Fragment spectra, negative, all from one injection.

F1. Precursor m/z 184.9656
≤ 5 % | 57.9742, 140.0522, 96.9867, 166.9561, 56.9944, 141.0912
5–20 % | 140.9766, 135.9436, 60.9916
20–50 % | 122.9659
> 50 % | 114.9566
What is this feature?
Likely inorganic or metal-containing ion. (p = 0.80) The spectrum may be mixed. Retention 17.3 min. CE 35.

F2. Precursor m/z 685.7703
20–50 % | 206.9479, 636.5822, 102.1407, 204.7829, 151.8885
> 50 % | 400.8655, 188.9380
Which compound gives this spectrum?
Likely inorganic or metal-containing ion. (p = 0.65). Retention 18.0 min. CE 35.

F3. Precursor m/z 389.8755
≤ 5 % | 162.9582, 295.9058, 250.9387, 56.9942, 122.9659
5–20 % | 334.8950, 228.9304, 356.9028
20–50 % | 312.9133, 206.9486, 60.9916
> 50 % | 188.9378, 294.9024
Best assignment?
Likely inorganic or metal-containing ion. (p = 0.80). Retention 18.3 min. CE 35.

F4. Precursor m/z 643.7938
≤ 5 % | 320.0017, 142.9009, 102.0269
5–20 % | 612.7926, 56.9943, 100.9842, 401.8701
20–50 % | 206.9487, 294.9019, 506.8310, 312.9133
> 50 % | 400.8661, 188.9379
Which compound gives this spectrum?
Likely inorganic or metal-containing ion. (p = 0.65). Retention 18.3 min. CE 35.

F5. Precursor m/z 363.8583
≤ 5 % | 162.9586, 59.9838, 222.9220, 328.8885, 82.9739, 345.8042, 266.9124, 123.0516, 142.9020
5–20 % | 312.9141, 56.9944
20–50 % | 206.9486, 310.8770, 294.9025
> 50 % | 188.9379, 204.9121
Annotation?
Likely inorganic or metal-containing ion. (p = 0.80). Retention 18.8 min. CE 35.

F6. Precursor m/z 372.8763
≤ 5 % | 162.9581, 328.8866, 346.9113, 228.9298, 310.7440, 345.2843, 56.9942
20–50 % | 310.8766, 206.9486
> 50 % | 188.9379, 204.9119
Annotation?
Likely inorganic or metal-containing ion. (p = 0.80). Retention 19.1 min. CE 35.

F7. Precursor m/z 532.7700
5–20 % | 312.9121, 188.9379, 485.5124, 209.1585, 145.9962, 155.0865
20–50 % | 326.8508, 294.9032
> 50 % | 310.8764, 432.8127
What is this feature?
Likely inorganic or metal-containing ion. (p = 0.80). Retention 19.1 min. CE 35.

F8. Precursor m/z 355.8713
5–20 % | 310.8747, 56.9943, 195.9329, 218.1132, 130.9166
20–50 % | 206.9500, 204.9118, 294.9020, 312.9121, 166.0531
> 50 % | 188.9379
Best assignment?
Likely inorganic or metal-containing ion. (p = 0.80). Retention 19.1 min. CE 35.

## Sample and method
Organism or sample type: Mus musculus
Acquired on: Thermo Q Exactive Orbitrap
Preparation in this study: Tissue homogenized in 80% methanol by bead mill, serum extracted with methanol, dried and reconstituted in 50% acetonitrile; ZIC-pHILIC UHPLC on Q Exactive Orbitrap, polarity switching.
Material: fetal heart
Treatment: 13C-glucose infusion of dam for 3 hours
Genotype: Akita diabetic dam
Time: embryonic day 10
Health: diabetic pregnancy (hyperglycemic)
Study: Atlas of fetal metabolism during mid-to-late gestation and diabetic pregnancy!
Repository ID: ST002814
